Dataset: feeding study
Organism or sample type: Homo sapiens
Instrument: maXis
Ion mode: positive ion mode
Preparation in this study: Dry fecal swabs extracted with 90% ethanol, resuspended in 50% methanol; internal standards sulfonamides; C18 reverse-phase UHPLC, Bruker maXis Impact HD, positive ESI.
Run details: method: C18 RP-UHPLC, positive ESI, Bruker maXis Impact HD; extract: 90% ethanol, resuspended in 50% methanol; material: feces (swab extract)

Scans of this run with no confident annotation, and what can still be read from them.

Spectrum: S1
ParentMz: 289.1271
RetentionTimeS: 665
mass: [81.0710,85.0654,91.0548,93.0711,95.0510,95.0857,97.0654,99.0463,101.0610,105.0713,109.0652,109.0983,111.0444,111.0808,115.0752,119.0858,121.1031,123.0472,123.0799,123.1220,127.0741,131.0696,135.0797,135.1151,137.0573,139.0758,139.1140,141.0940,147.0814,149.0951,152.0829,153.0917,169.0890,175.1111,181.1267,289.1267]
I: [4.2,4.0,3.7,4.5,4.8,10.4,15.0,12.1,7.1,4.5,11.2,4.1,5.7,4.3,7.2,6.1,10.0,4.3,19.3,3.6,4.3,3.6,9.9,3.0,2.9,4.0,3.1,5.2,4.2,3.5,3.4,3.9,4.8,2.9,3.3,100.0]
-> Precursor loses C6H10O5 to 127.0741, C6H12O6 to 109.0652. Small ions: 119.0858 C9H11+, 101.0610 C5H9O2+, 95.0857 C7H11+, 93.0711 C7H9+, 91.0548 C7H7+, 81.0710 C6H9+. Often a marker: 91.0548 (benzyl or tropylium); isomers are possible. No confident formula. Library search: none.

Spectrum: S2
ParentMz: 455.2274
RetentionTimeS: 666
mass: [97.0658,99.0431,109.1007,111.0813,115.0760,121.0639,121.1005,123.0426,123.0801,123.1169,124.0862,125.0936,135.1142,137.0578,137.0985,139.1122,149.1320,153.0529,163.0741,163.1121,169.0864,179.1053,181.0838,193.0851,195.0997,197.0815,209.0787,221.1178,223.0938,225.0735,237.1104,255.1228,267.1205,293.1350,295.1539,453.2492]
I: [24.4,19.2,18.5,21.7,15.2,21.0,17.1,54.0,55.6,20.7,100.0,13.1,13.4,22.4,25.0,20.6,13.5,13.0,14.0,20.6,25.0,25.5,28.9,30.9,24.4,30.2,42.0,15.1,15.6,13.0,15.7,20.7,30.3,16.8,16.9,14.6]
annotation: ["C6H9O+",null,"C8H13+","C7H11O+","C6H11O2+",null,"C9H13+",null,"C8H11O+","C9H15+",null,"C6H14NaO+",null,"C6H10NaO2+",null,"C9H15O+","C11H17+",null,null,"C11H15O+","C9H13O3+",null,"C8H14NaO3+",null,null,"C10H13O4+",null,"C13H17O3+","C10H16NaO4+",null,null,null,null,"C14H22NaO5+",null,null]
-> Ion formula probably C21H36NaO9+. This spectrum alone may not be enough to confirm it.

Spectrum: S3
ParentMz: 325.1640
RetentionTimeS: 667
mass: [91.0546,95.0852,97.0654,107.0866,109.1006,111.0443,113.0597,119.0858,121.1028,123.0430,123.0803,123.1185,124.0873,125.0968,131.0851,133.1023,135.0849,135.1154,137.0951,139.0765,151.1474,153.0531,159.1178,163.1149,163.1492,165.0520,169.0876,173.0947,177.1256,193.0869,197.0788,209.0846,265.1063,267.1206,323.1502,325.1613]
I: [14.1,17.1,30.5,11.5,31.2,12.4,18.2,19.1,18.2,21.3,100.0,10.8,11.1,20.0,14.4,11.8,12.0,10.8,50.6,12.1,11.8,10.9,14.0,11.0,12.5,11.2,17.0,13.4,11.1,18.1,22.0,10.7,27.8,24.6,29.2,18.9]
annotation: ["C7H7+","C7H11+","C6H9O+","C8H11+","C8H13+","C6H7O2+","C6H9O2+","C9H11+","C9H13+",null,"C8H11O+",null,null,"C8H13O+","C10H11+",null,null,null,null,"C8H11O2+","C11H19+",null,"C12H15+",null,"C12H19+","C7H10NaO3+","C9H13O3+",null,null,null,null,null,"C12H18NaO5+",null,null,"C15H26NaO6+ precursor"]
-> Ion formula probably C15H26NaO6+. This spectrum alone may not be enough to confirm it.

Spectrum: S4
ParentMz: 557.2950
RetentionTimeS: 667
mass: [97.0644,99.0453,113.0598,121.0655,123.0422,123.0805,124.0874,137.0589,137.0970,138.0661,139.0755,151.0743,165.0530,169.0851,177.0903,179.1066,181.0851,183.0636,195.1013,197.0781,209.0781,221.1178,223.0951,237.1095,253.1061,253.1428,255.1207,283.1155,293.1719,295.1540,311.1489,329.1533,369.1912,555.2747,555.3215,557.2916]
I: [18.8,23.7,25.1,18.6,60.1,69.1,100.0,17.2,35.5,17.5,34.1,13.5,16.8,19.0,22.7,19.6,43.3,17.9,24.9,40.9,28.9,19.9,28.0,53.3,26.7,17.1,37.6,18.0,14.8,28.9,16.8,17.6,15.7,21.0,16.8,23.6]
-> Small ions: 99.0453 C5H7O2+. Tentative formulas, best first: C26H46NaO11+ (100% of fragment height). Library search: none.

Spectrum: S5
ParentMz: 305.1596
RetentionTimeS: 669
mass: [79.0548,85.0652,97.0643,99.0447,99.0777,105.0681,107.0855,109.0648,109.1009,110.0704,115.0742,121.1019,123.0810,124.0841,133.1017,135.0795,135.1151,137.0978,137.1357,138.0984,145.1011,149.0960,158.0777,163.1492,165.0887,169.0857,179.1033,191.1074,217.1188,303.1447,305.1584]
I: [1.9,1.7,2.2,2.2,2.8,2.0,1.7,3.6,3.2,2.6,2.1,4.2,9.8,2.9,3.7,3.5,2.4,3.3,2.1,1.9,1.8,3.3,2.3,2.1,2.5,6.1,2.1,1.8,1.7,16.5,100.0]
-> Small ions: 163.1492 C12H19+, 121.1019 C9H13+, 79.0548 C6H7+. No confident formula. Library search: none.

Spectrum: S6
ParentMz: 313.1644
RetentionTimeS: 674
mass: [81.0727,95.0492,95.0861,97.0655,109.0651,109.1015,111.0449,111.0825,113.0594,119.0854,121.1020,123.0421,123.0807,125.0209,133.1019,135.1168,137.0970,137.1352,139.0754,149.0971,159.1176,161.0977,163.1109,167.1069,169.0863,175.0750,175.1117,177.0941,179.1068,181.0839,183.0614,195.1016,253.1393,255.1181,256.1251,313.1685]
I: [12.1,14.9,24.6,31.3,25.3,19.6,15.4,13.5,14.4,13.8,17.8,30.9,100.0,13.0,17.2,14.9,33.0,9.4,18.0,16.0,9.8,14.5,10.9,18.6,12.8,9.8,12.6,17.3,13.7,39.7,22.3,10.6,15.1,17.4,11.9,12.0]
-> Precursor loses C6H10O4 to 167.1069. Small ions: 121.1020 C9H13+, 109.1015 C8H13+, 95.0861 C7H11+. No confident formula. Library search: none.

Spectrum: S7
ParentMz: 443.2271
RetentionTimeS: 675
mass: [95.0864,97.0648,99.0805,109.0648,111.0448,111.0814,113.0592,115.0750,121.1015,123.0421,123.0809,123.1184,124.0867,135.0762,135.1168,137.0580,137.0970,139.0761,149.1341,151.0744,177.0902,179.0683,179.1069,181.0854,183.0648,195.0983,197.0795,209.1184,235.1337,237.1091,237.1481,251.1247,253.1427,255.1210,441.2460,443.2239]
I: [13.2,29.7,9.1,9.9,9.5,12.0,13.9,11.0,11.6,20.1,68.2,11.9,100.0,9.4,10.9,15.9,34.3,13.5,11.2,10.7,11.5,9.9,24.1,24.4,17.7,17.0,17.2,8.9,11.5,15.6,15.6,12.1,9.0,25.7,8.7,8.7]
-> Small ions: 149.1341 C11H17+, 123.1184 C9H15+, 121.1015 C9H13+, 95.0864 C7H11+. No confident formula. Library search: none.

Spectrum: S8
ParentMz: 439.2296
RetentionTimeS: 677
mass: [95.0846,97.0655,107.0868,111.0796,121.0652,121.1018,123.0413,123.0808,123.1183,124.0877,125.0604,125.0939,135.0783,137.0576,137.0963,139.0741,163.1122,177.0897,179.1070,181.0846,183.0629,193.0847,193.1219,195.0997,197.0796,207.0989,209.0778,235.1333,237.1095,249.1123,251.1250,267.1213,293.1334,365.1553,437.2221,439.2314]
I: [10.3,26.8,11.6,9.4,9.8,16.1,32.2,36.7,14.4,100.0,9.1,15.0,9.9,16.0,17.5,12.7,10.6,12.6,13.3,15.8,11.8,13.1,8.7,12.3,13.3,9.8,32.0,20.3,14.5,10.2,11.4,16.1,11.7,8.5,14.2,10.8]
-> Small ions: 123.1183 C9H15+, 121.1018 C9H13+, 107.0868 C8H11+. Tentative formulas, best first: C21H36NaO8+ (96% of fragment height). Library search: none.

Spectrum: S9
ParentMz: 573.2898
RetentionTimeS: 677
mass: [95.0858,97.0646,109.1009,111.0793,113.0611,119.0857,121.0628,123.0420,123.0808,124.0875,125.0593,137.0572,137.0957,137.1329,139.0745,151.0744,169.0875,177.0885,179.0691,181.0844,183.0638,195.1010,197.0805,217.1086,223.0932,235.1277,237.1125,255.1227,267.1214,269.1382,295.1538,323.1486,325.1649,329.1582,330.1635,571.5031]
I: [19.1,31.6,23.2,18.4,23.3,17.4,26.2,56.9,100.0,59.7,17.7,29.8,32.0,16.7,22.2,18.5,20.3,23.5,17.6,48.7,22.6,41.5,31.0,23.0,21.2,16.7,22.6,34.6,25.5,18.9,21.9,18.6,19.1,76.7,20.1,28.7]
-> Small ions: 137.1329 C10H17+, 119.0857 C9H11+, 113.0611 C6H9O2+, 95.0858 C7H11+. Tentative formulas, best first: C26H46NaO12+ (96% of fragment height). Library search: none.

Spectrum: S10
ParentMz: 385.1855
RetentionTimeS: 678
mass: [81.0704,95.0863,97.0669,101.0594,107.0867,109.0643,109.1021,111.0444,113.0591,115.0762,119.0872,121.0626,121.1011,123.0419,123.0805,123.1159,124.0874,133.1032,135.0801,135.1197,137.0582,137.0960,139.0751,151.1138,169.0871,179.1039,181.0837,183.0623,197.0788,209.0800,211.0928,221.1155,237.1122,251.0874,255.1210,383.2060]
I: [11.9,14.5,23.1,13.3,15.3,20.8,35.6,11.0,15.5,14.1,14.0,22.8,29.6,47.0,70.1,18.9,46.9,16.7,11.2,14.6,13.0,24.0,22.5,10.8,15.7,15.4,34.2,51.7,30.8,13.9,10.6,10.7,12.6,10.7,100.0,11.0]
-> Small ions: 109.1021 C8H13+, 107.0867 C8H11+, 95.0863 C7H11+, 81.0704 C6H9+. No confident formula. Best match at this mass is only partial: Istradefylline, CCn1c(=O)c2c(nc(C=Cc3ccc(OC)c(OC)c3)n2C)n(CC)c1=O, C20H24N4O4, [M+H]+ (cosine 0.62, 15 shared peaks).

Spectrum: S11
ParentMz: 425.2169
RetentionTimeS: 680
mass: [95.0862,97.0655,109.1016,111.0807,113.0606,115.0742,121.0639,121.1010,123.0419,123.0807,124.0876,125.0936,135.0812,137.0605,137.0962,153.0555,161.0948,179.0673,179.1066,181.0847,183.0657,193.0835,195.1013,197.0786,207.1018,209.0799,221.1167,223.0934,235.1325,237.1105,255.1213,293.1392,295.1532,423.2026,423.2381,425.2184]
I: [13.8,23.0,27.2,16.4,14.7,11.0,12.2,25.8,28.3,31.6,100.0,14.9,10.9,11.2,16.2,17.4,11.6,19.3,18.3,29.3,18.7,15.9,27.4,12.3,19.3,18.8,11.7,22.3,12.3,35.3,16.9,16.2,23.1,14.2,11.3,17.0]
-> Small ions: 109.1016 C8H13+, 95.0862 C7H11+. No confident formula. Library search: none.

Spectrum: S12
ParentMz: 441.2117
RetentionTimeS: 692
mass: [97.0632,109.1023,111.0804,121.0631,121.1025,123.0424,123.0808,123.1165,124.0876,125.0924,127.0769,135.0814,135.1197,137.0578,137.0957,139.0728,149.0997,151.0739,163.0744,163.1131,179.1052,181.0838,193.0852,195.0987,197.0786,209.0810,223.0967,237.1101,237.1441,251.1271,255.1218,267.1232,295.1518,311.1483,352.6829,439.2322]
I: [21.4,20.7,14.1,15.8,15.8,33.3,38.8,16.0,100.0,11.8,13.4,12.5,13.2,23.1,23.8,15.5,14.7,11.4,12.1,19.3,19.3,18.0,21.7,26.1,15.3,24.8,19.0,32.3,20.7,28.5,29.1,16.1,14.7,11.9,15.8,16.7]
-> Precursor loses C6H10O4 to 295.1518. Small ions: 127.0769 C7H11O2+, 121.1025 C9H13+, 109.1023 C8H13+. No confident formula. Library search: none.

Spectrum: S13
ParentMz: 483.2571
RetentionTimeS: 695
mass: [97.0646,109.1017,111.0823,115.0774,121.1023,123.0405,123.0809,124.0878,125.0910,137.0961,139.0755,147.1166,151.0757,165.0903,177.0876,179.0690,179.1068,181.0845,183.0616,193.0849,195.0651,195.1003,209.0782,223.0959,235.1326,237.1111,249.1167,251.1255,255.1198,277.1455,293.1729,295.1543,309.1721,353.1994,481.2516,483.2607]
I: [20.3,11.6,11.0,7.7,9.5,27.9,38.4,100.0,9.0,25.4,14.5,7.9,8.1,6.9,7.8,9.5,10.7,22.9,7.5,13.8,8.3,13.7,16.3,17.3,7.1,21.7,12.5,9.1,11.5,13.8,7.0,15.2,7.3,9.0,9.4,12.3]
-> Small ions: 121.1023 C9H13+, 109.1017 C8H13+. No confident formula. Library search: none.

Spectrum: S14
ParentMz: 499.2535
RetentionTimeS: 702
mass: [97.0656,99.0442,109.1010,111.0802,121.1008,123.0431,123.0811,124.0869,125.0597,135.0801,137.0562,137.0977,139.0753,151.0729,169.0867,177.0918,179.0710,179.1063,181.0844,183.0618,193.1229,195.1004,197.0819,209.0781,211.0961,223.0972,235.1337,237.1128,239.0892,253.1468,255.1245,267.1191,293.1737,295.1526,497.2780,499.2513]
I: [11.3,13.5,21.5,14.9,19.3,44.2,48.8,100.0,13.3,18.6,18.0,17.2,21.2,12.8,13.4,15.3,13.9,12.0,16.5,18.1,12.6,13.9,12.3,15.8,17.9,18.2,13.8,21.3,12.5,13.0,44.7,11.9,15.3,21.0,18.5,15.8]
annotation: ["C6H9O+","C5H7O2+","C8H13+","C7H11O+","C9H13+",null,"C8H11O+",null,"C7H9O2+","C9H11O+","C6H10NaO2+","C9H13O+","C8H11O2+","C7H12NaO2+","C9H13O3+","C11H13O2+","C10H11O3+","C11H15O2+",null,"C7H12NaO4+","C12H17O2+",null,"C10H13O4+","C9H14NaO4+",null,"C12H15O4+","C14H19O3+","C13H17O4+",null,null,"C13H19O5+",null,null,null,null,"C23H40NaO10+ precursor"]
-> Ion formula probably C23H40NaO10+.

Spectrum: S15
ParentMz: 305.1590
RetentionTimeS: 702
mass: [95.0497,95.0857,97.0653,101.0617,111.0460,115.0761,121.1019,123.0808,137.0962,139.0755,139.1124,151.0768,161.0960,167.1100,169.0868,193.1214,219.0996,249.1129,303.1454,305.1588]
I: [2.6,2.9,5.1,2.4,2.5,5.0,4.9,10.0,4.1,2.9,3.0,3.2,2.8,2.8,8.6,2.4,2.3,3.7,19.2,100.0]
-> Tentative formulas, best first: C14H25O7+ (88% of fragment height). If right, neutral C14H24O7, [M+H]+. If C14H25O7+: fragments: 219.0996 C13H15O3+, 193.1214 C12H17O2+, 169.0868 C9H13O3+, 161.0960 C11H13O+, 151.0768 C9H11O2+, 139.1124 C9H15O+, 139.0755 C8H11O2+, 137.0962 C9H13O+, 123.0808 C8H11O+, 121.1019 C9H13+, 115.0761 C6H11O2+, 97.0653 C6H9O+, 95.0857 C7H11+, 95.0497 C6H7O+. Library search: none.

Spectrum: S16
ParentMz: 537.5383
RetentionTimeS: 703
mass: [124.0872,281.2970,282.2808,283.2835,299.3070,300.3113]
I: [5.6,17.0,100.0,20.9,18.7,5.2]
annotation: [null,"C18H37N2+","C18H36NO+",null,"C18H39N2O+",null]
-> [M+H]+ of C34H68N2O2; a weak lead is N-[2-(hexadecanoylamino)ethyl]hexadecanamide, CCCCCCCCCCCCCCCC(=O)NCCNC(=O)CCCCCCCCCCCCCCC or something close to it. Likely class: Fatty Acyls.
Candidates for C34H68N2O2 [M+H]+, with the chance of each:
- N-[2-(hexadecanoylamino)ethyl]hexadecanamide, CCCCCCCCCCCCCCCC(=O)NCCNC(=O)CCCCCCCCCCCCCCC: 0.66
- other: 0.34
